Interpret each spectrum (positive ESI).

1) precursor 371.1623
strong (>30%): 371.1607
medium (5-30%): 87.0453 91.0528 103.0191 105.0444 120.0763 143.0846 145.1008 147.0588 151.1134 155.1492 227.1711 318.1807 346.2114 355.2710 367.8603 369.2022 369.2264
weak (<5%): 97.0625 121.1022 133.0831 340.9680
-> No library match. Formula: undetermined. Small ions: 145.1008 C11H13+, 143.0846 C11H11+, 105.0444 C6H5N2+. RT = 224 s

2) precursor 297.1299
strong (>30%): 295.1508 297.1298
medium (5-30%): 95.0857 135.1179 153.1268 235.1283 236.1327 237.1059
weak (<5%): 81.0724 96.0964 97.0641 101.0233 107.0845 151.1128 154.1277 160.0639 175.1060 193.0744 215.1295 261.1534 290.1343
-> Ion formula C13H22NaO6+; adduct and structure open. A better scan would help confirm this. RT = 178 s

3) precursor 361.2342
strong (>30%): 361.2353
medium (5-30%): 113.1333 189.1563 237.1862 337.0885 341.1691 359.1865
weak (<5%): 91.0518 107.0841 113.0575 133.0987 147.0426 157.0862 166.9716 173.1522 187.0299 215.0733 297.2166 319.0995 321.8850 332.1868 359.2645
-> Best ion formula, uncertain: C20H34NaO4+. RT = 197 s

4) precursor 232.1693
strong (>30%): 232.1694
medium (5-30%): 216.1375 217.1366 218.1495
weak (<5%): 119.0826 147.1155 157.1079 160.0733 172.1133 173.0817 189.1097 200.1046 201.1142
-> Best ion formula, uncertain: C15H22NO+. RT = 316 s

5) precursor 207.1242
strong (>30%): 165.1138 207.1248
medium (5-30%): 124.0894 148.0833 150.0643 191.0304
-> Best ion formula, uncertain: C10H15N4O+. A better scan would help confirm this. RT = 598 s

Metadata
Species: Homo sapiens
Instrument: maXis
Preparation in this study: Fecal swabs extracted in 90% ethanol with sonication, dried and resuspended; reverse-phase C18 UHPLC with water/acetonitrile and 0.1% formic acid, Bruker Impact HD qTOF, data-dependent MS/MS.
Extract: 90% ethanol
Material: feces (swab extract)
Study: AMG 500 09202016
MassIVE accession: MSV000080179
